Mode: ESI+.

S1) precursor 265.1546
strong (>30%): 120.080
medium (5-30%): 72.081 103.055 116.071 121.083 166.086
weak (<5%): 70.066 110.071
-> C14H21N2O3+; most likely C14H20N2O3 as [M+H]+. No structure assigned. Class: Carboxylic acids and derivatives. tR 3.0 min.
Possible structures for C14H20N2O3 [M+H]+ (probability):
  Valylphenylalanine, CC(C)C(N)C(=O)NC(Cc1ccccc1)C(=O)O, p=0.10
  none of these, p=0.90
Peaks:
  m/z 72.081 C4H10N+
  m/z 103.055 C8H7+
  m/z 116.071 C5H10NO2+
  m/z 166.086 C9H12NO2+ (C5H9NO lost)

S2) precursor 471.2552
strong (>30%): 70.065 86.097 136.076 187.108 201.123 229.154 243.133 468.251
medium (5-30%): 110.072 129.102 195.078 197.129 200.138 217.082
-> C20H35N6O7+; most likely C20H34N6O7 as [M+H]+. No structure assigned. A better scan would help confirm this. tR 3.0 min.
Possible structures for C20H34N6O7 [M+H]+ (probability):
  CC(C)CC(NC(=O)C(CCC(N)=O)NC(=O)C1CCCN1C(=O)C(N)CC(N)=O)C(=O)O (in silico), p=0.09
  CCC(C)C(NC(=O)C(CCC(N)=O)NC(=O)C1CCCN1C(=O)C(N)CC(N)=O)C(=O)O (in silico), p=0.05
  none of these, p=0.86
Peaks:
  m/z 70.065 C4H8N+
  m/z 86.097 C5H12N+
  m/z 110.072 C5H8N3+
  m/z 129.102 C6H13N2O+
  m/z 136.076 C8H10NO+
  m/z 187.108 C8H15N2O3+
  m/z 195.078 C12H9N3+•
  m/z 197.129 C10H17N2O2+
  m/z 201.123 C9H17N2O3+
  m/z 229.154 C11H21N2O3+

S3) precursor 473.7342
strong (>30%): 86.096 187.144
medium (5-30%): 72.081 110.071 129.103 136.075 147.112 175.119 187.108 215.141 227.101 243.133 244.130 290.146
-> Fragments with one fitting formula: 147.112 C6H15N2O2+, 129.103 C6H13N2O+, 86.096 C5H12N+, 72.081 C4H10N+. No formula scored well. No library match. tR 2.7 min.

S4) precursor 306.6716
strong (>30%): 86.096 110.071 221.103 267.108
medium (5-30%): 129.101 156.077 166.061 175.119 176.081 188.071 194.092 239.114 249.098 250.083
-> Fragments with one fitting formula: 86.096 C5H12N+. No formula scored well. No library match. tR 2.9 min.

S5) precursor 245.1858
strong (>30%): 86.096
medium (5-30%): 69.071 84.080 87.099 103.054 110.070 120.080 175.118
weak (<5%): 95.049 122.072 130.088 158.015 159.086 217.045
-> [M+H]+ of C12H24N2O3; probably H-Ile-Leu-OH, CCC(C)C(N)C(=O)NC(CC(C)C)C(=O)O or a near isomer. Class: Carboxylic acids and derivatives. tR 3.0 min.
Possible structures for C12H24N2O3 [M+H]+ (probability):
  Leucylleucine, CC(C)CC(N)C(=O)NC(CC(C)C)C(=O)O, p=0.30
  H-Leu-Ile-OH, CCC(C)C(NC(=O)C(N)CC(C)C)C(=O)O, p=0.08
  H-Ile-Leu-OH, CCC(C)C(N)C(=O)NC(CC(C)C)C(=O)O, p=0.06
  Isoleucylisoleucine, CCC(C)C(N)C(=O)NC(C(=O)O)C(C)CC, p=0.04
  none of these, p=0.52
Peaks:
  m/z 69.071 C5H9+
  m/z 84.080 C5H10N+
  m/z 86.096 C5H12N+
  m/z 103.054 C8H7+

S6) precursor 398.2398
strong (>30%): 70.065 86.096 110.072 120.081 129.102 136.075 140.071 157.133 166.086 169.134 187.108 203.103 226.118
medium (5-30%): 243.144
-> Ion formula probably C18H32N5O5+. This spectrum alone may not be enough to confirm it. tR 2.9 min.
Peaks:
  m/z 70.065 C4H8N+
  m/z 86.096 C5H12N+
  m/z 110.072 C5H8N3+
  m/z 129.102 C6H13N2O+
  m/z 136.075 C8H10NO+
  m/z 140.071 C7H10NO2+
  m/z 157.133 C8H17N2O+
  m/z 166.086 C9H12NO2+
  m/z 169.134 C9H17N2O+
  m/z 187.108 C8H15N2O3+
  m/z 203.103 C8H15N2O4+
  m/z 226.118 C10H16N3O3+
  m/z 243.144 C10H19N4O3+

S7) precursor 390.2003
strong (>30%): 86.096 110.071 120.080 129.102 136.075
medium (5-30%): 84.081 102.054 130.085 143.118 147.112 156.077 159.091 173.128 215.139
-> Fragments with one fitting formula: 159.091 C10H11N2+, 147.112 C6H15N2O2+, 102.054 C4H8NO2+, 86.096 C5H12N+, 84.081 C5H10N+. No formula scored well. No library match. tR 2.9 min.

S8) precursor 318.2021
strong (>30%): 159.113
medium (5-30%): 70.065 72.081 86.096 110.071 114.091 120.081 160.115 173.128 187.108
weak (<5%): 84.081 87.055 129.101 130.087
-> [M+H]+ of C14H27N3O5; a weak lead is Ser-Val-Leu, CC(C)CC(NC(=O)C(NC(=O)C(N)CO)C(C)C)C(=O)O or something close to it. Class: Carboxylic acids and derivatives. tR 3.0 min.
Possible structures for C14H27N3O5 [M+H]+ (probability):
  Ser-Val-Ile, CCC(C)C(NC(=O)C(NC(=O)C(N)CO)C(C)C)C(=O)O, p=0.20
  Ser-Val-Leu, CC(C)CC(NC(=O)C(NC(=O)C(N)CO)C(C)C)C(=O)O, p=0.15
  Ser-Leu-Val, CC(C)CC(NC(=O)C(N)CO)C(=O)NC(C(=O)O)C(C)C, p=0.07
  none of these, p=0.58
Peaks:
  m/z 70.065 C4H8N+
  m/z 72.081 C4H10N+
  m/z 84.081 C5H10N+
  m/z 86.096 C5H12N+
  m/z 87.055 C3H7N2O+
  m/z 110.071 C5H8N3+
  m/z 114.091 C6H12NO+
  m/z 129.101 C6H13N2O+
  m/z 130.087 C6H12NO2+
  m/z 159.113 C7H15N2O2+
  m/z 173.128 C8H17N2O2+
  m/z 187.108 C8H15N2O3+

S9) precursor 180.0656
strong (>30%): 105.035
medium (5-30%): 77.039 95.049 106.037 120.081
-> Ion formula C9H10NO3+; adduct and structure open. A better scan would help confirm this. tR 2.8 min.

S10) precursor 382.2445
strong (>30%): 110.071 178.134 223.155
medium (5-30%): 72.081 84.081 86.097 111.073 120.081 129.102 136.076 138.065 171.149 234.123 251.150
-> [M+H]+ of C18H31N5O4; a weak lead is CCC(C)C(NC(=O)C(NC(=O)C(N)Cc1cnc[nH]1)C(C)CC)C(=O)O or something close to it. Class: Polypeptides. tR 3.0 min.
Possible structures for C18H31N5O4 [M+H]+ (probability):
  CC(C)CC(NC(=O)C(CC(C)C)NC(=O)C(N)Cc1cnc[nH]1)C(=O)O, p=0.16
  CCC(C)C(NC(=O)C(CC(C)C)NC(=O)C(N)Cc1cnc[nH]1)C(=O)O, p=0.08
  CCC(C)C(NC(=O)C(NC(=O)C(N)Cc1cnc[nH]1)C(C)CC)C(=O)O, p=0.08
  CCC(C)C(NC(=O)C(N)Cc1cnc[nH]1)C(=O)NC(CC(C)C)C(=O)O, p=0.06
  none of these, p=0.62
Peaks:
  m/z 72.081 C4H10N+
  m/z 84.081 C5H10N+
  m/z 86.097 C5H12N+
  m/z 110.071 C5H8N3+
  m/z 129.102 C6H13N2O+
  m/z 136.076 C8H10NO+
  m/z 171.149 C9H19N2O+
  m/z 178.134 C10H16N3+
  m/z 223.155 C11H19N4O+
  m/z 234.123 C12H16N3O2+
  m/z 251.150 C12H19N4O2+

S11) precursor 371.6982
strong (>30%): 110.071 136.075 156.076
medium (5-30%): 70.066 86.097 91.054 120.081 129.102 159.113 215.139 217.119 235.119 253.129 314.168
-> Fragments with one fitting formula: 91.054 C7H7+, 86.097 C5H12N+, 70.066 C4H8N+. No formula scored well. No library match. tR 3.1 min.

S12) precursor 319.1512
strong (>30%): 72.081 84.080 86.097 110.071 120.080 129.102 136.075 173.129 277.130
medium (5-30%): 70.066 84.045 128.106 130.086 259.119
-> Ion formula probably C14H19N6O3+. A better scan would help confirm this. tR 3.0 min.
Peaks:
  m/z 70.066 C4H8N+
  m/z 72.081 C4H10N+
  m/z 84.045 C4H6NO+
  m/z 84.080 C5H10N+
  m/z 86.097 C5H12N+
  m/z 110.071 C5H8N3+
  m/z 128.106 C7H14NO+
  m/z 129.102 C6H13N2O+
  m/z 130.086 C6H12NO2+
  m/z 136.075 C8H10NO+
  m/z 259.119 C13H15N4O2+ (CH4N2O lost)
  m/z 277.130 C13H17N4O3+ (CH2N2 lost)

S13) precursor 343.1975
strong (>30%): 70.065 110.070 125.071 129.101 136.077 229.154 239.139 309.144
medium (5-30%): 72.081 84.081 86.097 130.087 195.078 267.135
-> C15H27N4O5+; most likely C15H26N4O5 as [M+H]+. No structure assigned. tR 2.7 min.
Peaks:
  m/z 70.065 C4H8N+
  m/z 72.081 C4H10N+
  m/z 84.081 C5H10N+
  m/z 86.097 C5H12N+
  m/z 110.070 C5H8N3+
  m/z 125.071 C6H9N2O+
  m/z 129.101 C6H13N2O+
  m/z 130.087 C6H12NO2+
  m/z 195.078 C12H9N3+•
  m/z 229.154 C11H21N2O3+
  m/z 239.139 C12H19N2O3+
  m/z 267.135 C13H19N2O4+ (C2H8N2O lost)

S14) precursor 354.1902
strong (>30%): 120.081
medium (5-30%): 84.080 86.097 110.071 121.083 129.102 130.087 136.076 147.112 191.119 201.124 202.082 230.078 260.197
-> Fragments with one fitting formula: 147.112 C6H15N2O2+, 130.087 C6H12NO2+, 86.097 C5H12N+, 84.080 C5H10N+. No formula scored well. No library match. tR 3.0 min.

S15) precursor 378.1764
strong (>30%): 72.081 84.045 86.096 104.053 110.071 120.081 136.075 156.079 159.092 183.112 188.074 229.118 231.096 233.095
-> Fragments with one fitting formula: 86.096 C5H12N+, 84.045 C4H6NO+, 72.081 C4H10N+. No formula scored well. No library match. tR 3.0 min.

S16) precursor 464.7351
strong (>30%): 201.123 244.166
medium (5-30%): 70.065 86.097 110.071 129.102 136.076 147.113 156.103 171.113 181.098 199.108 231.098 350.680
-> Fragments with one fitting formula: 156.103 C8H14NO2+, 86.097 C5H12N+, 70.065 C4H8N+. No formula scored well. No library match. tR 3.0 min.

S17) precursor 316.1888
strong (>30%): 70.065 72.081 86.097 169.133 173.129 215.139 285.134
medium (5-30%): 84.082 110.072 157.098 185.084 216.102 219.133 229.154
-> Ion formula probably C14H26N3O5+. A better scan would help confirm this. tR 2.8 min.
Peaks:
  m/z 70.065 C4H8N+
  m/z 72.081 C4H10N+
  m/z 84.082 C5H10N+
  m/z 86.097 C5H12N+
  m/z 110.072 C5H8N3+
  m/z 169.133 C9H17N2O+
  m/z 173.129 C8H17N2O2+
  m/z 185.084 C12H11NO+•
  m/z 215.139 C10H19N2O3+
  m/z 216.102 C13H14NO2+
  m/z 219.133 C9H19N2O4+ (C5H7NO lost)
  m/z 229.154 C11H21N2O3+ (C3H5NO2 lost)

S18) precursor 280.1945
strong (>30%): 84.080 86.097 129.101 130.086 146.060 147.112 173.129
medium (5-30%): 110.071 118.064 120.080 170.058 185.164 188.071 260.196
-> Fragments with one fitting formula: 86.097 C5H12N+. No formula scored well. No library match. tR 3.2 min.

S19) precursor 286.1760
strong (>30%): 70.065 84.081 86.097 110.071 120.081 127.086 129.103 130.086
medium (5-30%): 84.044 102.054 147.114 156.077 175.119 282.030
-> Ion formula probably C13H24N3O4+. This spectrum alone may not be enough to confirm it. tR 2.9 min.
Peaks:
  m/z 70.065 C4H8N+
  m/z 84.044 C4H6NO+
  m/z 84.081 C5H10N+
  m/z 86.097 C5H12N+
  m/z 102.054 C4H8NO2+
  m/z 110.071 C5H8N3+
  m/z 127.086 C6H11N2O+
  m/z 129.103 C6H13N2O+
  m/z 130.086 C6H12NO2+
  m/z 147.114 C6H15N2O2+
  m/z 156.077 C6H10N3O2+

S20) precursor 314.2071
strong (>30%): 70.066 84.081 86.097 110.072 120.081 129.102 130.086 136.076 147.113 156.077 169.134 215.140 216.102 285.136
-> Ion formula probably C15H28N3O4+. This ion alone may not settle the call. tR 2.9 min.
Peaks:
  m/z 70.066 C4H8N+
  m/z 84.081 C5H10N+
  m/z 86.097 C5H12N+
  m/z 110.072 C5H8N3+
  m/z 129.102 C6H13N2O+
  m/z 130.086 C6H12NO2+
  m/z 136.076 C8H10NO+
  m/z 147.113 C6H15N2O2+
  m/z 156.077 C6H10N3O2+
  m/z 169.134 C9H17N2O+
  m/z 215.140 C10H19N2O3+ (C5H9NO lost)

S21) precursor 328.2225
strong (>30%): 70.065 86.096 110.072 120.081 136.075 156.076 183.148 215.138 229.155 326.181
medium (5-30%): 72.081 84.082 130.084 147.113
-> [M+H]+ of C16H29N3O4; a weak lead is CCC(C)C(NC(=O)C1CCCN1C(=O)C(N)C(C)C)C(=O)O or something close to it. tR 3.2 min.
Possible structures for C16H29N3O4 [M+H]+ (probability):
  CCC(C)C(NC(=O)C1CCCN1C(=O)C(N)C(C)C)C(=O)O, p=0.32
  Diprotin B, CC(C)CC(NC(=O)C1CCCN1C(=O)C(N)C(C)C)C(=O)O, p=0.21
  Ile-Pro-Val, CCC(C)C(N)C(=O)N1CCCC1C(=O)NC(C(=O)O)C(C)C, p=0.04
  none of these, p=0.43
Peaks:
  m/z 70.065 C4H8N+
  m/z 72.081 C4H10N+
  m/z 84.082 C5H10N+
  m/z 86.096 C5H12N+
  m/z 110.072 C5H8N3+
  m/z 136.075 C8H10NO+
  m/z 147.113 C6H15N2O2+
  m/z 156.076 C6H10N3O2+
  m/z 183.148 C10H19N2O+
  m/z 215.138 C10H19N2O3+
  m/z 229.155 C11H21N2O3+ (C5H9NO lost)

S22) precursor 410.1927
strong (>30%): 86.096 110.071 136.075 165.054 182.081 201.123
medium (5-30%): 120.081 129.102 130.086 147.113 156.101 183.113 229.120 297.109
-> [M+H]+ of C19H27N3O7; a weak lead is Asp-Ile-Tyr, CCC(C)C(NC(=O)C(N)CC(=O)O)C(=O)NC(Cc1ccc(O)cc1)C(=O)O or something close to it. Class: Polypeptides. tR 3.0 min.
Possible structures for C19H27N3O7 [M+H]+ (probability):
  Asp-Ile-Tyr, CCC(C)C(NC(=O)C(N)CC(=O)O)C(=O)NC(Cc1ccc(O)cc1)C(=O)O, p=0.32
  Asp-Leu-Tyr, CC(C)CC(NC(=O)C(N)CC(=O)O)C(=O)NC(Cc1ccc(O)cc1)C(=O)O, p=0.08
  none of these, p=0.60
Peaks:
  m/z 86.096 C5H12N+
  m/z 110.071 C5H8N3+
  m/z 129.102 C6H13N2O+
  m/z 130.086 C6H12NO2+
  m/z 136.075 C8H10NO+
  m/z 147.113 C6H15N2O2+
  m/z 156.101 C8H14NO2+
  m/z 165.054 C9H9O3+
  m/z 182.081 C9H12NO3+
  m/z 183.113 C9H15N2O2+
  m/z 201.123 C9H17N2O3+
  m/z 229.120 C13H15N3O+•
  m/z 297.109 C13H17N2O6+

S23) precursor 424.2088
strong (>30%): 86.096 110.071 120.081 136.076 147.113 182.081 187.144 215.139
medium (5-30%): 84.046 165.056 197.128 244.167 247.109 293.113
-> [M+H]+ of C20H29N3O7; a weak lead is Glu-Leu-Tyr, CC(C)CC(NC(=O)C(N)CCC(=O)O)C(=O)NC(Cc1ccc(O)cc1)C(=O)O or something close to it. tR 3.1 min.
Possible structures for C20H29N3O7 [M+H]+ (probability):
  Leu-Glu-Tyr, CC(C)CC(N)C(=O)NC(CCC(=O)O)C(=O)NC(Cc1ccc(O)cc1)C(=O)O, p=0.25
  Ile-Glu-Tyr, CCC(C)C(N)C(=O)NC(CCC(=O)O)C(=O)NC(Cc1ccc(O)cc1)C(=O)O, p=0.07
  Glu-Leu-Tyr, CC(C)CC(NC(=O)C(N)CCC(=O)O)C(=O)NC(Cc1ccc(O)cc1)C(=O)O, p=0.03
  none of these, p=0.65
Peaks:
  m/z 86.096 C5H12N+
  m/z 110.071 C5H8N3+
  m/z 136.076 C8H10NO+
  m/z 147.113 C6H15N2O2+
  m/z 182.081 C9H12NO3+
  m/z 187.144 C9H19N2O2+
  m/z 197.128 C10H17N2O2+
  m/z 215.139 C10H19N2O3+
  m/z 293.113 C14H17N2O5+

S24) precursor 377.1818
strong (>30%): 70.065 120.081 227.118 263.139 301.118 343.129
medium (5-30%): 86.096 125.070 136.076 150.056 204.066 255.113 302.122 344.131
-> [M+H]+ of C18H24N4O5; a weak lead is Asn-Pro-Phe, NC(=O)CC(N)C(=O)N1CCCC1C(=O)NC(Cc1ccccc1)C(=O)O or something close to it. tR 3.1 min.
Possible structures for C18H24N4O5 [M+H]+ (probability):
  Asn-Pro-Phe, NC(=O)CC(N)C(=O)N1CCCC1C(=O)NC(Cc1ccccc1)C(=O)O, p=0.68
  none of these, p=0.32
Peaks:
  m/z 70.065 C4H8N+
  m/z 86.096 C5H12N+
  m/z 125.070 C6H9N2O+
  m/z 136.076 C8H10NO+
  m/z 150.056 C8H8NO2+
  m/z 204.066 C11H10NO3+
  m/z 227.118 C14H15N2O+
  m/z 255.113 C15H15N2O2+
  m/z 263.139 C14H19N2O3+
  m/z 301.118 C16H17N2O4+ (C2H8N2O lost)

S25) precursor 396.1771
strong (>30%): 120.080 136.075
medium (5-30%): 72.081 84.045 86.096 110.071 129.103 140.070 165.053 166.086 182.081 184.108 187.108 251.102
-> [M+H]+ of C18H25N3O7; a weak lead is Phe-Glu-Thr, CC(O)C(NC(=O)C(CCC(=O)O)NC(=O)C(N)Cc1ccccc1)C(=O)O or something close to it. A better scan would help confirm this. tR 2.8 min.
Possible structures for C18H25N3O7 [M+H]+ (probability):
  Phe-Glu-Thr, CC(O)C(NC(=O)C(CCC(=O)O)NC(=O)C(N)Cc1ccccc1)C(=O)O, p=0.33
  Glu-Phe-Thr, CC(O)C(NC(=O)C(Cc1ccccc1)NC(=O)C(N)CCC(=O)O)C(=O)O, p=0.16
  none of these, p=0.51
Peaks:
  m/z 72.081 C4H10N+
  m/z 84.045 C4H6NO+
  m/z 86.096 C5H12N+
  m/z 110.071 C5H8N3+
  m/z 129.103 C6H13N2O+
  m/z 136.075 C8H10NO+
  m/z 140.070 C7H10NO2+
  m/z 165.053 C9H9O3+
  m/z 166.086 C9H12NO2+
  m/z 182.081 C9H12NO3+
  m/z 184.108 C8H14N3O2+
  m/z 187.108 C8H15N2O3+
  m/z 251.102 C12H15N2O4+

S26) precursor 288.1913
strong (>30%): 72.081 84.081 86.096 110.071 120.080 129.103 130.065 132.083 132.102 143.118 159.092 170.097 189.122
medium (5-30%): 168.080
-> Ion formula probably C13H26N3O4+. A better scan would help confirm this. tR 3.1 min.
Possible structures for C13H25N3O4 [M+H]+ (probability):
  Gly-Ile-Val, CCC(C)C(NC(=O)CN)C(=O)NC(C(=O)O)C(C)C, p=0.08
  Gly-Val-Ile, CCC(C)C(NC(=O)C(NC(=O)CN)C(C)C)C(=O)O, p=0.06
  Val-Gly-Ile, CCC(C)C(NC(=O)CNC(=O)C(N)C(C)C)C(=O)O, p=0.05
  none of these, p=0.81
Peaks:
  m/z 72.081 C4H10N+
  m/z 84.081 C5H10N+
  m/z 86.096 C5H12N+
  m/z 110.071 C5H8N3+
  m/z 129.103 C6H13N2O+
  m/z 130.065 C9H8N+
  m/z 132.102 C6H14NO2+
  m/z 143.118 C7H15N2O+
  m/z 159.092 C10H11N2+
  m/z 170.097 C12H12N+
  m/z 189.122 C8H17N2O3+ (C5H9NO lost)

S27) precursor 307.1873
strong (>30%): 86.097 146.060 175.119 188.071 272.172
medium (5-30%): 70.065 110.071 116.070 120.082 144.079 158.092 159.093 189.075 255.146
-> Fragments with one fitting formula: 116.070 C5H10NO2+, 86.097 C5H12N+, 70.065 C4H8N+. No formula scored well. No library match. tR 2.9 min.

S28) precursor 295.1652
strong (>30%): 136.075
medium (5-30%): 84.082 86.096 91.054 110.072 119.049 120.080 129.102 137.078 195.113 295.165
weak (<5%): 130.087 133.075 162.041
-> [M+H]+ of C15H22N2O4; probably H-Tyr-Leu-OH, CC(C)CC(NC(=O)C(N)Cc1ccc(O)cc1)C(=O)O or a near isomer. Class: Carboxylic acids and derivatives. tR 3.0 min.
Possible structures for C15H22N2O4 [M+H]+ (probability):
  H-Tyr-Ile-OH, CCC(C)C(NC(=O)C(N)Cc1ccc(O)cc1)C(=O)O, p=0.15
  H-Tyr-Leu-OH, CC(C)CC(NC(=O)C(N)Cc1ccc(O)cc1)C(=O)O, p=0.09
  none of these, p=0.76
Peaks:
  m/z 84.082 C5H10N+
  m/z 86.096 C5H12N+
  m/z 91.054 C7H7+
  m/z 119.049 C8H7O+
  m/z 129.102 C6H13N2O+
  m/z 130.087 C6H12NO2+
  m/z 133.075 C8H9N2+
  m/z 136.075 C8H10NO+
  m/z 195.113 C10H15N2O2+
  m/z 295.165 C15H23N2O4+ (precursor)

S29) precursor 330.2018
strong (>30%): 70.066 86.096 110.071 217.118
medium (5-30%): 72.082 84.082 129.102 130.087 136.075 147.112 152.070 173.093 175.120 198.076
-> C15H28N3O5+; most likely C15H27N3O5 as [M+H]+. No structure assigned. tR 2.8 min.
Possible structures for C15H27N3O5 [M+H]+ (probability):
  Ile-Pro-Thr, CCC(C)C(N)C(=O)N1CCCC1C(=O)NC(C(=O)O)C(C)O, p=0.05
  Ile-Thr-Pro, CCC(C)C(N)C(=O)NC(C(=O)N1CCCC1C(=O)O)C(C)O, p=0.04
  Leu-Pro-Thr, CC(C)CC(N)C(=O)N1CCCC1C(=O)NC(C(=O)O)C(C)O, p=0.04
  none of these, p=0.87
Peaks:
  m/z 70.066 C4H8N+
  m/z 84.082 C5H10N+
  m/z 86.096 C5H12N+
  m/z 110.071 C5H8N3+
  m/z 129.102 C6H13N2O+
  m/z 130.087 C6H12NO2+
  m/z 136.075 C8H10NO+
  m/z 147.112 C6H15N2O2+
  m/z 152.070 C8H10NO2+
  m/z 173.093 C7H13N2O3+
  m/z 198.076 C9H12NO4+
  m/z 217.118 C9H17N2O4+

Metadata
Source: Mus musculus
MS platform: maXis
Study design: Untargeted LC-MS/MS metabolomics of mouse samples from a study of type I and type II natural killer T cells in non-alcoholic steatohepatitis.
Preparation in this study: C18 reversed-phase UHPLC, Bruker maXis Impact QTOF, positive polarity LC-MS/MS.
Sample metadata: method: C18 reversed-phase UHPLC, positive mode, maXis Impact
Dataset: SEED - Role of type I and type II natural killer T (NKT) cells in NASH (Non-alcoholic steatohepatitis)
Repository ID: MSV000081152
